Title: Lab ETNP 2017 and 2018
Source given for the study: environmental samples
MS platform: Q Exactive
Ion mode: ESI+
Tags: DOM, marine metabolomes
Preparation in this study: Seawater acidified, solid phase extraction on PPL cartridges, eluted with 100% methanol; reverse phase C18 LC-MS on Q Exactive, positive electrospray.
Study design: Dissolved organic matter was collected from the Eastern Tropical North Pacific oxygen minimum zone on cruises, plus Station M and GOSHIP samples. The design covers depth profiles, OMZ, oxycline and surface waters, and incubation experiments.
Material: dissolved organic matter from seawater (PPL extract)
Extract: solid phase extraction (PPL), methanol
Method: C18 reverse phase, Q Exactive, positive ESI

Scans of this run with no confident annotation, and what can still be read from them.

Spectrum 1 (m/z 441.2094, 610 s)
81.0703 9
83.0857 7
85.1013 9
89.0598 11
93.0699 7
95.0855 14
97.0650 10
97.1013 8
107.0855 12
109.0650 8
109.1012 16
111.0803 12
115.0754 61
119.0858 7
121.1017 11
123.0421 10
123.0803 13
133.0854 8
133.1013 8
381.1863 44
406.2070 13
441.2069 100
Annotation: Likely formula C20H34O9 ([M+Na]+, ion C20H34NaO9+). This scan alone may not settle the call. Confidence 0.91.
Peak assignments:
- 441.2069 C20H34NaO9+ precursor
- 133.1013 C10H13+
- 133.0854 C6H13O3+
- 123.0803 C8H11O+
- 123.0421 C5H8NaO2+
- 121.1017 C9H13+
- 119.0858 C9H11+
- 115.0754 C6H11O2+
- 111.0803 C7H11O+
- 109.1012 C8H13+
- 109.0650 C7H9O+
- 107.0855 C8H11+
- 97.1013 C7H13+
- 97.0650 C6H9O+
- 95.0855 C7H11+
- 93.0699 C7H9+
- 89.0598 C4H9O2+
- 85.1013 C6H13+
- 83.0857 C6H11+
- 81.0703 C6H9+

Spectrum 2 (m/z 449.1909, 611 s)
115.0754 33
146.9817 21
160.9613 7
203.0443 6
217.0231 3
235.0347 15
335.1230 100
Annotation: By mass alone: 115.0754 C6H11O2+. Formula candidates: C18H35NaO9P+, score 0.48. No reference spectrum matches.

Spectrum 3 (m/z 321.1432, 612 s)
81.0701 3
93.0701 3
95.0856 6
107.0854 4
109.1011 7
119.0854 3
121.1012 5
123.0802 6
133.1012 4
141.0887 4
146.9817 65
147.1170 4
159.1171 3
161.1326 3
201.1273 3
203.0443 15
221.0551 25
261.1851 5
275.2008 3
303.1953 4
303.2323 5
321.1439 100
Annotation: Ion formula probably C12H27NaO6P+. The call may need more than this one scan. Confidence 0.59.
Peak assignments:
- 321.1439 C12H27NaO6P+ precursor
- 221.0551 C6H15NaO5P+
- 203.0443 C6H13NaO4P+
- 161.1326 C12H17+
- 159.1171 C12H15+
- 147.1170 C11H15+
- 146.9817 C2H5NaO4P+
- 141.0887 C6H14NaO2+
- 133.1012 C10H13+
- 123.0802 C8H11O+
- 121.1012 C9H13+
- 119.0854 C9H11+
- 109.1011 C8H13+
- 107.0854 C8H11+
- 95.0856 C7H11+
- 93.0701 C7H9+
- 81.0701 C6H9+
Possible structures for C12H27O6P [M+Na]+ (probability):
- 41% Bis(2-butoxyethyl) hydrogen phosphate, CCCCOCCOP(=O)(O)OCCOCCCC
- 59% not listed

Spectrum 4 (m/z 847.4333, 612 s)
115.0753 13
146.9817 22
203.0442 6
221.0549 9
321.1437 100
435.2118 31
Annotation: Ion formula probably C36H74NaO16P2+. Confidence 0.80.
Peak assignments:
- 321.1437 C12H27NaO6P+
- 221.0549 C6H15NaO5P+
- 203.0442 C6H13NaO4P+
- 146.9817 C2H5NaO4P+
- 115.0753 C6H11O2+
Possible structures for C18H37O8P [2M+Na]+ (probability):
- 14% CCCCOCCOP(=O)(OCCOCCCC)OCCOC(=O)CCC (in silico)
- 4% CCCCOCCOP(=O)(OCCOCCCC)OCCOC(=O)C(C)C (in silico)
- 4% bis(2-butoxyethyl) 2-(4-oxobutoxy)ethyl phosphate, CCCCOCCOP(=O)(OCCOCCCC)OCCOCCCC=O
- 78% not listed

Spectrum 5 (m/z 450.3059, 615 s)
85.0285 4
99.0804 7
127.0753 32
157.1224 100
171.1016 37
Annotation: Formula candidates: C22H44NO8+, score 0.90. The first would be C22H40O8 as [M+NH4]+. If C22H44NO8+: peaks explained: 171.1016 C9H15O3+, 157.1224 C9H17O2+, 127.0753 C7H11O2+, 99.0804 C6H11O+. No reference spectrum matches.

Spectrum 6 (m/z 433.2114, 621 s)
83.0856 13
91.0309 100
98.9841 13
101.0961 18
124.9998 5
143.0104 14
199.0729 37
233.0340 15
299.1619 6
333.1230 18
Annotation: By mass alone: 101.0961 C6H13O+, 83.0856 C6H11+. Formula candidates: C17H39O8P2+, score 0.25; C22H35NaO5P+, score 0.10. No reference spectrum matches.

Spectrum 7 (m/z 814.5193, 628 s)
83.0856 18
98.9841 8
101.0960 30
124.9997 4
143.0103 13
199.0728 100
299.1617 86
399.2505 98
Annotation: Likely Tri(butoxyethyl)phosphate, CCCCOCCOP(=O)(OCCOCCCC)OCCOCCCC (C18H39O7P, [2M+NH4]+). This ion alone may not settle the call. Confidence 0.83.
Peak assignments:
- 399.2505 C18H40O7P+
- 299.1617 C12H28O6P+
- 199.0728 C6H16O5P+
- 143.0103 C2H8O5P+
- 101.0960 C6H13O+
- 98.9841 H4O4P+
- 83.0856 C6H11+

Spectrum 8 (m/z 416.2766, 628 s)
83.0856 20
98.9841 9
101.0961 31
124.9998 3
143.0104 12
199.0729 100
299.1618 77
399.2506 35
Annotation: Likely Tri(butoxyethyl)phosphate, CCCCOCCOP(=O)(OCCOCCCC)OCCOCCCC (C18H39O7P, [M+NH4]+). Class: Organic phosphoric acids and derivatives. Confidence 0.80.
Peak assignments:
- 399.2506 C18H40O7P+ loss of NH3
- 299.1618 C12H28O6P+
- 199.0729 C6H16O5P+
- 143.0104 C2H8O5P+
- 101.0961 C6H13O+
- 98.9841 H4O4P+
- 83.0856 C6H11+
Possible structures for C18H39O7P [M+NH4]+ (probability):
- 80% Tri(butoxyethyl)phosphate, CCCCOCCOP(=O)(OCCOCCCC)OCCOCCCC
- 8% tris[2-(2-methylpropoxy)ethyl] phosphate, CC(C)COCCOP(=O)(OCCOCC(C)C)OCCOCC(C)C
- 12% not listed

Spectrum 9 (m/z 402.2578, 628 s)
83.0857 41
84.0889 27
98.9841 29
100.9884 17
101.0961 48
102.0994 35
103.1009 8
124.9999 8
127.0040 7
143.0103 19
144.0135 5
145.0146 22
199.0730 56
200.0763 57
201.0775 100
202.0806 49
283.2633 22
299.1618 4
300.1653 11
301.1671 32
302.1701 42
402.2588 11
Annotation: By mass alone: 101.0961 C6H13O+, 83.0857 C6H11+. Formula: undetermined. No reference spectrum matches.

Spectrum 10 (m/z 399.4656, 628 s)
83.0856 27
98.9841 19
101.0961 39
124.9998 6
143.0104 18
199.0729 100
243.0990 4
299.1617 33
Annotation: By mass alone: 101.0961 C6H13O+, 83.0856 C6H11+. Formula: undetermined. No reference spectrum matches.

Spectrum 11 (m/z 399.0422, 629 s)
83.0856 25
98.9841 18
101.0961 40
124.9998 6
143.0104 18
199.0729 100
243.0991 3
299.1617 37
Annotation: By mass alone: 101.0961 C6H13O+, 83.0856 C6H11+. Formula: undetermined. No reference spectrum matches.

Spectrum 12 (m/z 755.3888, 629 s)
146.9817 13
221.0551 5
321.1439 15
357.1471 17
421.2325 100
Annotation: Formula candidates: C40H61NaO10P+, score 0.33. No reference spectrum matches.

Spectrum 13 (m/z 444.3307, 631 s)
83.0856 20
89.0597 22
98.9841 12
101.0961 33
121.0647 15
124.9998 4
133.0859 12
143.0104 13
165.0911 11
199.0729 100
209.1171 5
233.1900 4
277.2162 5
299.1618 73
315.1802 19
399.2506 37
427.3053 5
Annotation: Likely formula C24H42O6 ([M+NH4]+, ion C24H46NO6+). Some main peaks are unassigned, so the spectrum may be mixed.

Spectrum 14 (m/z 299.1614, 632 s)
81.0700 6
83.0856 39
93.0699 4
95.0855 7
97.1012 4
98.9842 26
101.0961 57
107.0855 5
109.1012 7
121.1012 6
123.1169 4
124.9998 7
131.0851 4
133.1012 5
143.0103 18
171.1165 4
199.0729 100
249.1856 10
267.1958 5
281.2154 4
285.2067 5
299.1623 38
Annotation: Likely Bis(2-butoxyethyl) hydrogen phosphate, CCCCOCCOP(=O)(O)OCCOCCCC or a close isomer (C12H27O6P, [M+H]+). Confidence 0.81.
Peak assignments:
- 299.1623 C12H28O6P+ precursor
- 199.0729 C6H16O5P+
- 143.0103 C2H8O5P+
- 133.1012 C10H13+
- 124.9998 C2H6O4P+
- 121.1012 C9H13+
- 109.1012 C8H13+
- 107.0855 C8H11+
- 101.0961 C6H13O+
- 98.9842 H4O4P+
- 97.1012 C7H13+
- 95.0855 C7H11+
- 93.0699 C7H9+
- 83.0856 C6H11+
- 81.0700 C6H9+
Possible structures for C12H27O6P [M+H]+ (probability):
- 15% Bis(2-butoxyethyl) hydrogen phosphate, CCCCOCCOP(=O)(O)OCCOCCCC
- 85% not listed

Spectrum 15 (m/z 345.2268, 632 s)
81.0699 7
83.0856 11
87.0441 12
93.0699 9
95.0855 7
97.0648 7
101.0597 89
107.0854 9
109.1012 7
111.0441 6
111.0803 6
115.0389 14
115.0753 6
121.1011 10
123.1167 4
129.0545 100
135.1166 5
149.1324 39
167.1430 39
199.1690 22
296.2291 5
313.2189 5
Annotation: Likely formula C18H32O6 ([M+H]+, ion C18H33O6+). This scan alone may not settle the call. Confidence 0.92.
Peak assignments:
- 199.1690 C12H23O2+
- 167.1430 C11H19O+
- 149.1324 C11H17+
- 135.1166 C10H15+
- 129.0545 C6H9O3+
- 121.1011 C9H13+
- 115.0753 C6H11O2+
- 115.0389 C5H7O3+
- 111.0803 C7H11O+
- 111.0441 C6H7O2+
- 109.1012 C8H13+
- 107.0854 C8H11+
- 101.0597 C5H9O2+
- 97.0648 C6H9O+
- 95.0855 C7H11+
- 93.0699 C7H9+
- 87.0441 C4H7O2+
- 83.0856 C6H11+
- 81.0699 C6H9+

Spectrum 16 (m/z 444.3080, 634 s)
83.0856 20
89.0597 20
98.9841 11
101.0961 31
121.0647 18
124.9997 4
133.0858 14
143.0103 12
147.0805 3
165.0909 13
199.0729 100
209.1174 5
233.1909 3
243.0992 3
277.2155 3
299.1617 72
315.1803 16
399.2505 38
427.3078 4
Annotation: Likely formula C20H43O7P ([M+NH4]+, ion C20H47NO7P+). Confidence 0.81.
Peak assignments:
- 399.2505 C18H40O7P+ loss of C2H7N
- 299.1617 C12H28O6P+
- 209.1174 C12H17O3+
- 199.0729 C6H16O5P+
- 165.0909 C10H13O2+
- 143.0103 C2H8O5P+
- 133.0858 C6H13O3+
- 124.9997 C2H6O4P+
- 121.0647 C8H9O+
- 101.0961 C6H13O+
- 98.9841 H4O4P+
- 89.0597 C4H9O2+
- 83.0856 C6H11+
Possible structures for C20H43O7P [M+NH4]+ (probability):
- 10% CCCCCCOCCOP(=O)(OCCOCCCC)OCCOCCCC (in silico)
- 90% not listed

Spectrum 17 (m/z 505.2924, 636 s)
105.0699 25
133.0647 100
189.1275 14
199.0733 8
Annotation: By mass alone: 105.0699 C8H9+. Formula candidates: C25H46O8P+, score 0.35. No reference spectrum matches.

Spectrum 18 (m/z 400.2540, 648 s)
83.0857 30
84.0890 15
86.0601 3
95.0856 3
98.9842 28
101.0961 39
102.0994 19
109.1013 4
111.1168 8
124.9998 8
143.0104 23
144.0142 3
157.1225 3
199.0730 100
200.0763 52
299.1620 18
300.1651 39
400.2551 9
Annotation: Likely Tri(butoxyethyl)phosphate, CCCCOCCOP(=O)(OCCOCCCC)OCCOCCCC (C18H39O7P, [M+H]+). The selected precursor is its M+1 isotope peak. Confidence 0.83.

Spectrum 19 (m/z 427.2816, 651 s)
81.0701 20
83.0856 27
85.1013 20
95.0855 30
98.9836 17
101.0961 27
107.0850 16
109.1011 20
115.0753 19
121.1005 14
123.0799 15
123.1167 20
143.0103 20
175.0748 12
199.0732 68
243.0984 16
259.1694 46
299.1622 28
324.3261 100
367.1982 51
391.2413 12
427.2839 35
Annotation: By mass alone: 123.1167 C9H15+, 115.0753 C6H11O2+, 109.1011 C8H13+, 107.0850 C8H11+, 101.0961 C6H13O+, 95.0855 C7H11+, 85.1013 C6H13+, 83.0856 C6H11+, 81.0701 C6H9+. Formula: undetermined. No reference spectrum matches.

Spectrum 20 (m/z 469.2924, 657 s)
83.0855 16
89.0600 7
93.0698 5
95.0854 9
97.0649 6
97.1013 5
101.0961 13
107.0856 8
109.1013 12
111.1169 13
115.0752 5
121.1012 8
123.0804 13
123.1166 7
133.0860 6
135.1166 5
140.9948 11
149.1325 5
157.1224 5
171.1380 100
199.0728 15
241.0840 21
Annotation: Ion formula probably C27H42NaO5+. This ion alone may not settle the call. Confidence 0.70.
Peak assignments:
- 241.0840 C13H14NaO3+
- 199.0728 C11H12NaO2+
- 171.1380 C10H19O2+
- 157.1224 C9H17O2+
- 149.1325 C11H17+
- 135.1166 C10H15+
- 123.1166 C9H15+
- 123.0804 C8H11O+
- 121.1012 C9H13+
- 115.0752 C6H11O2+
- 111.1169 C8H15+
- 109.1013 C8H13+
- 107.0856 C8H11+
- 101.0961 C6H13O+
- 97.1013 C7H13+
- 97.0649 C6H9O+
- 95.0854 C7H11+
- 93.0698 C7H9+
- 83.0855 C6H11+

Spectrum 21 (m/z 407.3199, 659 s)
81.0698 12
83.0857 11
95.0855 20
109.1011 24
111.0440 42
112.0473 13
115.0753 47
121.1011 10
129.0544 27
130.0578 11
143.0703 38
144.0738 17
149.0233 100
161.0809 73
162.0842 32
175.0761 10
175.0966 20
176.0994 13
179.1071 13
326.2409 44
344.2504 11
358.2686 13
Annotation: By mass alone: 161.0809 C7H13O4+, 143.0703 C7H11O3+, 129.0544 C6H9O3+, 121.1011 C9H13+, 115.0753 C6H11O2+, 111.0440 C6H7O2+, 109.1011 C8H13+, 95.0855 C7H11+, 83.0857 C6H11+, 81.0698 C6H9+. Formula: undetermined. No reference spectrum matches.

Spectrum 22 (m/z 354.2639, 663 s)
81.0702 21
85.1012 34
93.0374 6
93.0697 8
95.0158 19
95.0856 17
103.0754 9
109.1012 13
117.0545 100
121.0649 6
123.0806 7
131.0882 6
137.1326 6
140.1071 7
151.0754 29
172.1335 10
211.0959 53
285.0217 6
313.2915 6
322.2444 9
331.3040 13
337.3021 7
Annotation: Likely formula C20H32O4 ([M+NH4]+, ion C20H36NO4+). Confidence 0.89.
Peak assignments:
- 211.0959 C11H15O4+
- 172.1335 C9H18NO2+
- 151.0754 C9H11O2+
- 137.1326 C10H17+
- 123.0806 C8H11O+
- 121.0649 C8H9O+
- 117.0545 C5H9O3+
- 109.1012 C8H13+
- 103.0754 C5H11O2+
- 95.0856 C7H11+
- 93.0697 C7H9+
- 85.1012 C6H13+
- 81.0702 C6H9+
